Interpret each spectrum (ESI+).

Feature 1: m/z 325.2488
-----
{273.185, 100%}
{290.212, 69%} = C18H28NO2+ (H2O + NH3 lost)
{255.174, 54%}
{272.201, 46%} = C18H26NO+ (2 H2O + NH3 lost)
{133.101, 40%} = C10H13+ (C8H20N2O3 lost)
{147.117, 38%} = C11H15+ (C7H18N2O3 lost)
{175.112, 37%} = C12H15O+ (C6H18N2O2 lost)
{161.097, 34%} = C11H13O+ (C7H20N2O2 lost)
{135.117, 33%} = C10H15+ (C8H18N2O3 lost)
{171.117, 32%} = C13H15+ (C5H18N2O3 lost)
{145.101, 31%} = C11H13+ (C7H20N2O3 lost)
{119.086, 29%} = C9H11+
{291.195, 26%}
{131.086, 26%} = C10H11+ (C8H22N2O3 lost)
{307.154, 26%}
{121.101, 25%} = C9H13+
{237.164, 25%}
{189.128, 25%}
{93.070, 24%} = C7H9+
{95.085, 24%} = C7H11+
{109.102, 23%} = C8H13+
{227.180, 23%} = C17H23+ (CH10N2O3 lost)
{325.250, 23%} = C18H33N2O3+ precursor
{105.070, 22%} = C8H9+
{159.118, 22%} = C12H15+ (C6H18N2O3 lost)
{163.112, 21%} = C11H15O+ (C7H18N2O2 lost)
{81.070, 20%} = C6H9+
{207.138, 19%} = C13H19O2+ (C5H14N2O lost)
{261.150, 19%}
{91.054, 19%} = C7H7+
{107.086, 18%} = C8H11+
{289.143, 17%}
{121.065, 17%} = C8H9O+
{161.133, 17%} = C12H17+ (C6H16N2O3 lost)
{157.102, 17%} = C12H13+ (C6H20N2O3 lost)
{149.097, 16%} = C10H13O+ (C8H20N2O2 lost)
-----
Ion formula probably C18H33N2O3+. This spectrum alone may not be enough to confirm it. RT 7.1 min.

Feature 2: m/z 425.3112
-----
{117.091, 100%} = C6H13O2+
{175.133, 24%} = C9H19O3+
{115.075, 11%} = C6H11O2+
{97.065, 6%} = C6H9O+
{99.080, 6%} = C6H11O+
{101.096, 6%} = C6H13O+
{107.086, 5%} = C8H11+
{105.070, 5%} = C8H9+
{159.117, 5%} = C12H15+
{343.191, 5%}
{233.176, 4%}
{109.101, 4%} = C8H13+
{135.081, 4%} = C9H11O+
{389.195, 4%}
{93.070, 4%}
{177.091, 4%}
{171.117, 4%}
{145.101, 4%}
{95.085, 3%}
{81.070, 3%}
{189.092, 3%}
{157.102, 3%}
{119.086, 3%}
{163.076, 3%}
{121.102, 3%}
{227.108, 3%}
{147.117, 3%}
{83.050, 3%}
{153.091, 3%}
{161.133, 3%}
{211.112, 3%}
-----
Likely PPG (7), CC(O)COC(C)COC(C)COC(C)COC(C)COC(C)COC(C)CO or a close isomer (C21H44O8, [M+H]+). Likely class: Organooxygen compounds. RT 7.1 min.
Structure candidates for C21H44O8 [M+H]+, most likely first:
- PPG (7), CC(O)COC(C)COC(C)COC(C)COC(C)COC(C)COC(C)CO: 0.29
- CC(O)COCC(C)OCC(C)OCC(C)OCC(C)OCC(C)OCC(C)O: 0.05
- OCCCOCCCOCCCOCCCOCCCOCCCOCCCO: 0.04
- other: 0.62

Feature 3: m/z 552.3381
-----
{121.065, 100%} = C8H9O+
{89.060, 71%} = C4H9O2+
{165.091, 40%} = C10H13O2+
{133.086, 36%} = C6H13O3+
{93.070, 19%} = C7H9+
{87.044, 11%} = C4H7O2+
{209.118, 11%} = C12H17O3+
{177.112, 9%} = C8H17O4+
{147.081, 8%} = C10H11O+
{95.049, 6%} = C6H7O+
{91.054, 6%} = C7H7+
{131.070, 3%}
-----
Likely OCCOCCOCCOCCOCCOCCOCCOCCOCCOCCOc1ccccc1 (C26H46O11, [M+NH4]+). Likely class: Phenol ethers. RT 7.1 min.
Structure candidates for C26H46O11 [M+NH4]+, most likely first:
- OCCOCCOCCOCCOCCOCCOCCOCCOCCOCCOc1ccccc1: 0.74
- other: 0.26

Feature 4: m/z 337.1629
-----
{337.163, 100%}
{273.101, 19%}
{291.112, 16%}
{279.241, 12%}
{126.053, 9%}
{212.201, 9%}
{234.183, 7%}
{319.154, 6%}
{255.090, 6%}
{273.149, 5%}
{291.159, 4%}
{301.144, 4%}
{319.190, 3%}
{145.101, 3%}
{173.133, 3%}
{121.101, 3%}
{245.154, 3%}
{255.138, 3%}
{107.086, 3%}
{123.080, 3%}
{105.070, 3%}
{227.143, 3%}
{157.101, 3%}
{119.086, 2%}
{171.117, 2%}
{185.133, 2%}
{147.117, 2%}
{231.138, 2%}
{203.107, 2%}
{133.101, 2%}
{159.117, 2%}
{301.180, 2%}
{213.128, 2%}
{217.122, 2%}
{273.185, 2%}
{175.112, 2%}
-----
Small ions: 173.133 C13H17+, 171.117 C13H15+, 159.117 C12H15+, 157.101 C12H13+, 147.117 C11H15+, 145.101 C11H13+, 133.101 C10H13+, 123.080 C8H11O+, 121.101 C9H13+, 119.086 C9H11+, 107.086 C8H11+, 105.070 C8H9+. RT 7.1 min.

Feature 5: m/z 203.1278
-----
{125.096, 100%} = C8H13O+ (C2H6O3 lost)
{97.101, 82%} = C7H13+ (C3H6O4 lost)
{107.086, 34%} = C8H11+ (C2H8O4 lost)
{135.080, 23%} = C9H11O+ (CH8O3 lost)
{83.086, 21%} = C6H11+ (C4H8O4 lost)
{203.128, 18%} = C10H19O4+ precursor
{153.091, 15%} = C9H13O2+ (CH6O2 lost)
{79.054, 8%} = C6H7+ (C4H12O4 lost)
{93.070, 7%} = C7H9+ (C3H10O4 lost)
{81.070, 7%} = C6H9+ (C4H10O4 lost)
{139.052, 6%}
{157.122, 5%} = C9H17O2+ (CH2O2 lost)
{148.057, 4%}
{171.102, 4%}
{111.081, 3%}
-----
[M+H]+ of C10H18O4; a weak lead is COC(=O)CCCCCCCC(=O)O or something close to it. RT 7.2 min.
Structure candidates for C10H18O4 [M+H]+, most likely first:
- COC(=O)CCCCCCCC(=O)O: 0.38
- Sebacic acid, O=C(O)CCCCCCCCC(=O)O: 0.09
- other: 0.53

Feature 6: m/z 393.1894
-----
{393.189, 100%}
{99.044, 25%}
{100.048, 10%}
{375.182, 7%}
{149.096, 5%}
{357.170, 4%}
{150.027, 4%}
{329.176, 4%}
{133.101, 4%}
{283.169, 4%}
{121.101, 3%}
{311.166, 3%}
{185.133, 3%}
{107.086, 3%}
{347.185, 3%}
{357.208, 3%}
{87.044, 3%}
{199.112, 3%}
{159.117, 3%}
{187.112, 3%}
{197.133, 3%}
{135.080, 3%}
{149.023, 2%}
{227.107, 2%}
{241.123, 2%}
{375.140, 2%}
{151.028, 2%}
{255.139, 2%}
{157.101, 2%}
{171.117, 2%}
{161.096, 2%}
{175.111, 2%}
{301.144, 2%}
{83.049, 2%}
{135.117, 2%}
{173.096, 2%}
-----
Small ions: 171.117 C13H15+, 159.117 C12H15+, 157.101 C12H13+, 149.096 C10H13O+, 135.117 C10H15+, 135.080 C9H11O+, 133.101 C10H13+, 121.101 C9H13+, 107.086 C8H11+, 99.044 C5H7O2+, 87.044 C4H7O2+, 83.049 C5H7O+. RT 7.3 min.

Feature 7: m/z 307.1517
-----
{307.153, 100%} = C15H24NaO5+ precursor
{266.173, 12%}
{289.181, 3%}
{119.086, 2%} = C9H11+ (C6H13NaO5 lost)
{289.144, 2%}
{95.049, 2%} = C6H7O+
{243.138, 2%}
{159.117, 2%} = C12H15+ (C3H9NaO5 lost)
{205.123, 2%} = C13H17O2+ (C2H7NaO3 lost)
{187.112, 2%} = C13H15O+ (C2H9NaO4 lost)
{271.168, 2%}
{261.149, 2%}
{145.102, 2%} = C11H13+ (C4H11NaO5 lost)
{173.133, 2%} = C13H17+ (C2H7NaO5 lost)
{109.101, 2%} = C8H13+ (C7H11NaO5 lost)
{133.101, 2%} = C10H13+ (C5H11NaO5 lost)
{107.086, 2%} = C8H11+
{111.081, 2%} = C7H11O+ (C8H13NaO4 lost)
{201.128, 2%} = C14H17O+ (CH7NaO4 lost)
{219.139, 2%} = C14H19O2+ (CH5NaO3 lost)
{173.097, 2%} = C12H13O+ (C3H11NaO4 lost)
{121.102, 1%} = C9H13+ (C6H11NaO5 lost)
{171.117, 1%} = C13H15+ (C2H9NaO5 lost)
{95.086, 1%} = C7H11+
{261.102, 1%}
{271.134, 1%}
{109.065, 1%} = C7H9O+ (C8H15NaO4 lost)
{149.097, 1%} = C10H13O+ (C5H11NaO4 lost)
{243.092, 1%}
{189.128, 1%} = C13H17O+ (C2H7NaO4 lost)
{163.112, 1%} = C11H15O+ (C4H9NaO4 lost)
{161.096, 1%} = C11H13O+ (C4H11NaO4 lost)
{247.133, 1%} = C15H19O3+ (H5NaO2 lost)
{215.144, 1%} = C15H19O+ (H5NaO4 lost)
{123.081, 1%} = C8H11O+ (C7H13NaO4 lost)
{163.076, 1%} = C10H11O2+ (C5H13NaO3 lost)
-----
C15H24NaO5+; most likely C15H24O5 as [M+Na]+. No structure assigned. A better scan would help confirm this. RT 7.4 min.

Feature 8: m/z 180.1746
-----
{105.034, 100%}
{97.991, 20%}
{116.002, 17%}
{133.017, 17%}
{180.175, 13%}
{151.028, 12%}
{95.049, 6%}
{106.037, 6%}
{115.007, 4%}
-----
The ion is C12H22N+. A better scan would help confirm this. Much of the strong signal is not assigned to this ion. RT 7.4 min.

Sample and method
Source given for the study: environmental samples
Mass spectrometer: Q Exactive
Study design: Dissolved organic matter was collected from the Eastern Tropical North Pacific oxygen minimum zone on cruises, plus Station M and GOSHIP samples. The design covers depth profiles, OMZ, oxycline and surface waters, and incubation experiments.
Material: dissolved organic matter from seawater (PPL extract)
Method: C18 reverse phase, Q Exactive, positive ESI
Extract: solid phase extraction (PPL), methanol
Project: Lab ETNP 2017 and 2018
Keywords: DOM, marine metabolomes
Accession: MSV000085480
